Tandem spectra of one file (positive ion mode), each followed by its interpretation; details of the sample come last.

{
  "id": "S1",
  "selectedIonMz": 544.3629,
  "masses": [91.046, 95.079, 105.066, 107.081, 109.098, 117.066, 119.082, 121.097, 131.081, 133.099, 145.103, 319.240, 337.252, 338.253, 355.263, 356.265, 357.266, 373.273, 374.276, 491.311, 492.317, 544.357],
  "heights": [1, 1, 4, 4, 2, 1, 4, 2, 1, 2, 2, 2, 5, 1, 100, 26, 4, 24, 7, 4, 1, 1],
  "label": ["", "", "", "", "", "", "", "", "", "", "", "", "C24H33O+", "", "C24H35O2+", "", "", "C24H37O3+", "", "", "", ""]
}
Ion C32H50NO6+, likely [M+NH4]+ of C32H46O6; structure open. Class: Steroids and steroid derivatives. Confidence 0.76. RT 24.4 min.

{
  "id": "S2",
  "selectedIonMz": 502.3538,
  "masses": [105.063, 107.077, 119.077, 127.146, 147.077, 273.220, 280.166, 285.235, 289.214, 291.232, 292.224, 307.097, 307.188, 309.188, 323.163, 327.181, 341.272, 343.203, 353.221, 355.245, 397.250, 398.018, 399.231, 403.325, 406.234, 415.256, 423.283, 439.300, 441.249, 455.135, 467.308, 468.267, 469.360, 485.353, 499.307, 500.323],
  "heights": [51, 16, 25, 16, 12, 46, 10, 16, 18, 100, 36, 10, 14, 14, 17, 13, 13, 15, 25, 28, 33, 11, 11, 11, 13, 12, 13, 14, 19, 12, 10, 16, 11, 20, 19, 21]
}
Tentative composition C30H48NO5+. Some main peaks are unassigned, so the spectrum may be mixed. RT 24.8 min.

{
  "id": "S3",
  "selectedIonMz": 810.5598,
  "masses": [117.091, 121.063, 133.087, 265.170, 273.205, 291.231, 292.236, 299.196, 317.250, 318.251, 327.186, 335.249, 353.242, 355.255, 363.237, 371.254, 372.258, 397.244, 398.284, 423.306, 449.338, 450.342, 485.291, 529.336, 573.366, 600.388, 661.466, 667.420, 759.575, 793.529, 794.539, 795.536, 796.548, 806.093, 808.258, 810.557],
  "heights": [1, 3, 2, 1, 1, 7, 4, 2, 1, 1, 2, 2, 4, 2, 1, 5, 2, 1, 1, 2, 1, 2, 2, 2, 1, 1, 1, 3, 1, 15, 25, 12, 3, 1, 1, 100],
  "label": ["C6H13O2+", "", "C6H13O3+", "", "C15H29O4+", "C19H31O2+", "", "", "C21H33O2+", "", "", "", "", "", "C18H35O7+", "", "", "C18H37O9+", "C29H36N+", "C32H39+", "", "C23H48NO7+", "", "", "", "", "C39H65O8+", "", "", "C41H77O14+", "", "", "C40H78NO14+", "", "", "C41H80NO14+ (precursor)"]
}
Tentative composition C41H80NO14+. Confidence 0.89. RT 25.1 min.

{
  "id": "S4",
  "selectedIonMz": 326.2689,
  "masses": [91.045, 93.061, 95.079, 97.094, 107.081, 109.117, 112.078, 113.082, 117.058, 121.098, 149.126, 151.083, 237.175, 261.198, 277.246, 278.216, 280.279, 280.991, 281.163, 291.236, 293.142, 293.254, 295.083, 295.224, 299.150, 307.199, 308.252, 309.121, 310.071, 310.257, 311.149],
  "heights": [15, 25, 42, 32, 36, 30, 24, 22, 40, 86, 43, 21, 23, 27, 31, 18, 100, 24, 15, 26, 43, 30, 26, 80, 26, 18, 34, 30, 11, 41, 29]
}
By mass alone: 113.082 C4H9N4+, 107.081 C3H11N2O2+. RT 25.3 min.

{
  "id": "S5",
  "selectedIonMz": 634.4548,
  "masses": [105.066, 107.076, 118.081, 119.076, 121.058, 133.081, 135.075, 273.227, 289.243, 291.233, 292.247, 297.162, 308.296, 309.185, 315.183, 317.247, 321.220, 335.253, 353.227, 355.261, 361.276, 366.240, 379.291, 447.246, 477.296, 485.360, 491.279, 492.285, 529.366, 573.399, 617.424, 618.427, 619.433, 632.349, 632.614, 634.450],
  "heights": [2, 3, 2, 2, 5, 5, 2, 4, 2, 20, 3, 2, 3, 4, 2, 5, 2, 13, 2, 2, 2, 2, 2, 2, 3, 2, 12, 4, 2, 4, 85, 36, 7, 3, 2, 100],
  "label": ["", "", "", "", "", "", "", "", "", "C19H31O2+", "", "", "", "C21H25O2+", "", "C21H33O2+", "", "", "", "", "", "", "", "", "", "", "", "", "", "C31H57O9+", "C33H61O10+", "", "", "", "", "C33H64NO10+ (precursor)"]
}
[M+NH4]+ of C33H60O10; best candidate, uncertain: Nonoxynol-9, CCCCCCCCCc1ccc(OCCOCCOCCOCCOCCOCCOCCOCCOCCO)cc1. Confidence 0.51. RT 25.4 min.
Possible structures for C33H60O10 [M+NH4]+ (probability): Nonoxynol-9, CCCCCCCCCc1ccc(OCCOCCOCCOCCOCCOCCOCCOCCOCCO)cc1, p=0.51 | CCC(C)CCC(CC)c1ccc(OCCOCCOCCOCCOCCOCCOCCOCCOCCO)cc1, p=0.08 | CCC(C)CC(C)(CC)c1ccc(OCCOCCOCCOCCOCCOCCOCCOCCOCCO)cc1, p=0.07 | CCCCCCC(C)(C)c1ccc(OCCOCCOCCOCCOCCOCCOCCOCCOCCO)cc1, p=0.03 | none of these, p=0.31

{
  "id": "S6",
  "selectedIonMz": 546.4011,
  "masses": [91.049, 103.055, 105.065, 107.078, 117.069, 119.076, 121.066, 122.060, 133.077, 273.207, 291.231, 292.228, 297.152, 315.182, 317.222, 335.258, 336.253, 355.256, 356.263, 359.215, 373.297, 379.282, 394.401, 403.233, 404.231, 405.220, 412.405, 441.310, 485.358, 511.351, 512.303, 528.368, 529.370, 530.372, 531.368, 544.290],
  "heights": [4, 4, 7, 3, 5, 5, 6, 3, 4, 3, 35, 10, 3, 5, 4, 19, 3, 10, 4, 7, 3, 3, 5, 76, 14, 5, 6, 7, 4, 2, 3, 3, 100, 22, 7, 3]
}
Tentative composition C29H56NO8+. The call may need more than this one scan. RT 25.6 min.

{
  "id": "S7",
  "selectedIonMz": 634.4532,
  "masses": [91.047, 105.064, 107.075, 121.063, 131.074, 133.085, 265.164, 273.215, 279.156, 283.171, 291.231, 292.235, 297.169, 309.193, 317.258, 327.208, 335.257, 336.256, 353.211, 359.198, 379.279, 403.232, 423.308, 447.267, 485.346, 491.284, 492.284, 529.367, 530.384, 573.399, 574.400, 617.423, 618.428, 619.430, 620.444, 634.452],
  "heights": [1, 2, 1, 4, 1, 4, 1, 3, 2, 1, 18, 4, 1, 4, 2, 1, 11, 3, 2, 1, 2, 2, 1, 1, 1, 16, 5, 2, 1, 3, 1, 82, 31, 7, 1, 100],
  "label": ["", "", "", "", "", "C6H13O3+", "", "", "", "", "C19H31O2+", "", "", "", "", "", "C21H35O3+", "", "", "", "", "", "", "", "", "C24H43O10+", "", "", "", "", "", "C33H61O10+", "", "", "", "C33H64NO10+ (precursor)"]
}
[M+NH4]+ of C33H60O10; best candidate, uncertain: Nonoxynol-9, CCCCCCCCCc1ccc(OCCOCCOCCOCCOCCOCCOCCOCCOCCO)cc1. Confidence 0.53. RT 25.6 min.
Possible structures for C33H60O10 [M+NH4]+ (probability): Nonoxynol-9, CCCCCCCCCc1ccc(OCCOCCOCCOCCOCCOCCOCCOCCOCCO)cc1, p=0.53 | CCC(C)CCC(CC)c1ccc(OCCOCCOCCOCCOCCOCCOCCOCCOCCO)cc1, p=0.08 | CCC(C)CC(C)(CC)c1ccc(OCCOCCOCCOCCOCCOCCOCCOCCOCCO)cc1, p=0.07 | CCCCCCC(C)(C)c1ccc(OCCOCCOCCOCCOCCOCCOCCOCCOCCO)cc1, p=0.03 | none of these, p=0.29

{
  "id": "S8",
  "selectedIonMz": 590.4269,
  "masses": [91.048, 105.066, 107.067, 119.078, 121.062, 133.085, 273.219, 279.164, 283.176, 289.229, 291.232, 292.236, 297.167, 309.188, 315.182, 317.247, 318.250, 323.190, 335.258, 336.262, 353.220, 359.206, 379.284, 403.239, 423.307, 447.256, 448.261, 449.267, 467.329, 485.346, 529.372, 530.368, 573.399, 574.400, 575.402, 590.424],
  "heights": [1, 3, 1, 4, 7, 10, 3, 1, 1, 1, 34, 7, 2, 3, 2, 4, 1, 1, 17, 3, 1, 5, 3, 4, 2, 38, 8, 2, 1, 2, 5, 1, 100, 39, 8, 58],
  "label": ["", "", "", "", "", "", "", "", "", "", "C19H31O2+", "", "", "", "", "C21H33O2+", "", "", "", "", "", "C18H31O7+", "", "", "", "", "", "", "", "", "C29H53O8+", "", "C31H57O9+", "", "", "C31H60NO9+ (precursor)"]
}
Tentative composition C31H60NO9+. The call may need more than this one scan. Confidence 0.65. RT 25.7 min.
Possible structures for C31H56O9 [M+NH4]+ (probability): CCCCCCCCCc1ccc(OCCOCCOCCOCCOCCOCCOCCOCCO)cc1, p=0.29 | none of these, p=0.71

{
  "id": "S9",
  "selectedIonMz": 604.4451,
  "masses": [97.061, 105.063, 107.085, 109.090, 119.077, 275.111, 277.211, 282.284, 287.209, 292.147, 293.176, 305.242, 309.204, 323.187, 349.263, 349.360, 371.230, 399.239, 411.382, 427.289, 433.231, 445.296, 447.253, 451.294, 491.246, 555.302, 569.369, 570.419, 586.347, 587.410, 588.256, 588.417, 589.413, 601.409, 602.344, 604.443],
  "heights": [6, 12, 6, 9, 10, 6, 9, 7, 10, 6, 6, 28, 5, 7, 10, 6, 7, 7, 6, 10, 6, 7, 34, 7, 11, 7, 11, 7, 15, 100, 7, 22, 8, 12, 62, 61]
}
Tentative composition C32H62NO9+. This scan alone may not settle the call. RT 26.6 min.

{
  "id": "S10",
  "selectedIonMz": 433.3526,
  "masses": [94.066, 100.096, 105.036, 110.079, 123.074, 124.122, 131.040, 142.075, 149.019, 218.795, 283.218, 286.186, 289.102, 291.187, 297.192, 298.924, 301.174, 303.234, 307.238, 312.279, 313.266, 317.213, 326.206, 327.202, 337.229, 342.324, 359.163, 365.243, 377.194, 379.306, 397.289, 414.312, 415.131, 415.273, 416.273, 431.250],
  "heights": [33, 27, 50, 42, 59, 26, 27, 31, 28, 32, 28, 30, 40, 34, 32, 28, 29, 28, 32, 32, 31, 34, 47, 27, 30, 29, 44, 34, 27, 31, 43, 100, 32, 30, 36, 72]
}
By mass alone: 94.066 C6H8N+. RT 26.9 min.

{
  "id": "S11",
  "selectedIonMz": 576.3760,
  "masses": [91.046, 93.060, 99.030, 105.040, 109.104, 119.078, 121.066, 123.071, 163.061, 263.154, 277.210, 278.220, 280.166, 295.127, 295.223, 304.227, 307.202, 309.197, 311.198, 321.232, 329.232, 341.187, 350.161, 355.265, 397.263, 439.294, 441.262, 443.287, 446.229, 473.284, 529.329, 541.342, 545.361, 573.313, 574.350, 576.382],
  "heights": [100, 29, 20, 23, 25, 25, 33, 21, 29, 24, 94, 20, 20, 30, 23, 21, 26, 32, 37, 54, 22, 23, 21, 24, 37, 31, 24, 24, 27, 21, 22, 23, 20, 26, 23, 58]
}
By mass alone: 121.066 C8H9O+. RT 27.4 min.

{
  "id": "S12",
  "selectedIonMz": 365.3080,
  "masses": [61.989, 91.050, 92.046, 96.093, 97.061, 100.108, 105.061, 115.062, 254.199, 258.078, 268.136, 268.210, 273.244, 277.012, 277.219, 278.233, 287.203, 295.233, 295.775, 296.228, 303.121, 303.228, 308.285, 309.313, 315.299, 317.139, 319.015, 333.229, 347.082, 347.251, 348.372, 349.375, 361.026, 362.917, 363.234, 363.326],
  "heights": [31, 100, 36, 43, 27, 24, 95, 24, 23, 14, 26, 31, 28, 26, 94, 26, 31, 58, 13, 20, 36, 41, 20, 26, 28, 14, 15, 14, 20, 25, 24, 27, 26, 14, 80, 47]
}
Tentative composition C23H41O3+. This scan alone may not settle the call. Some main peaks are unassigned, so the spectrum may be mixed. RT 27.7 min.

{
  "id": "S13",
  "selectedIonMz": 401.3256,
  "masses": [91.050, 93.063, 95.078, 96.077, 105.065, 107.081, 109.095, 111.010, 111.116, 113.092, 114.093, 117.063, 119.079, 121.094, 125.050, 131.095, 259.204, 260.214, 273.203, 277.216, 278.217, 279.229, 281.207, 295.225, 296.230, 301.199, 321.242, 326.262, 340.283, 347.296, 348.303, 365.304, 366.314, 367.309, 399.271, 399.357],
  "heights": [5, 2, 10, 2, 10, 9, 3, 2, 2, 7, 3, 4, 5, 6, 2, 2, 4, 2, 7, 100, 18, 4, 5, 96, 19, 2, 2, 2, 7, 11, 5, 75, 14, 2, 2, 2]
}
Neutral losses: 2 H2O to 365.304. By mass alone: 107.081 C3H11N2O2+, 105.065 C3H9N2O2+. RT 27.7 min.

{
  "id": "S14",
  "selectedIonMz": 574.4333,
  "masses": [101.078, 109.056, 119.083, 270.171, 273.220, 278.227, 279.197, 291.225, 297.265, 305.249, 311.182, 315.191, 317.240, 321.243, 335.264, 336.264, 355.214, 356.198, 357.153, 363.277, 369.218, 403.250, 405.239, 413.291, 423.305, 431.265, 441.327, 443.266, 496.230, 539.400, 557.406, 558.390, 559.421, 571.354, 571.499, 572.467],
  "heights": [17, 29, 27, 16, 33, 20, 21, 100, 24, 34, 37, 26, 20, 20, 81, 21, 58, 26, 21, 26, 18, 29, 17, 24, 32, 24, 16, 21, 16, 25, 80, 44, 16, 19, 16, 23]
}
Neutral losses: NH3 to 557.406. RT 27.9 min.

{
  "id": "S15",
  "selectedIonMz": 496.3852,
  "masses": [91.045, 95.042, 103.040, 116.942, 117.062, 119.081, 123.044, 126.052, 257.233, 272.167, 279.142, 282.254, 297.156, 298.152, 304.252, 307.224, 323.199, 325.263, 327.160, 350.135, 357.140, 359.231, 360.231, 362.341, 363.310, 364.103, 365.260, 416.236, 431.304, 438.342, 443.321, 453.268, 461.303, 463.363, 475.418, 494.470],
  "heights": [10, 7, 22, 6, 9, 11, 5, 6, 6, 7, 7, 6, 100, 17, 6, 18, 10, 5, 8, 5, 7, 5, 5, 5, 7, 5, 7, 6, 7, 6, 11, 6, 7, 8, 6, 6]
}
By mass alone: 119.081 C4H11N2O2+, 103.040 C4H7O3+. RT 28.1 min.

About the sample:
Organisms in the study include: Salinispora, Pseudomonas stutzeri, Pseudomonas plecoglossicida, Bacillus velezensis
MS platform: micrOTOF-Q II
Preparation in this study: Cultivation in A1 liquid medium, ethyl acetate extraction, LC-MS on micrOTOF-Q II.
This injection: material: culture extract; extract: ethyl acetate; medium: A1 liquid medium
Data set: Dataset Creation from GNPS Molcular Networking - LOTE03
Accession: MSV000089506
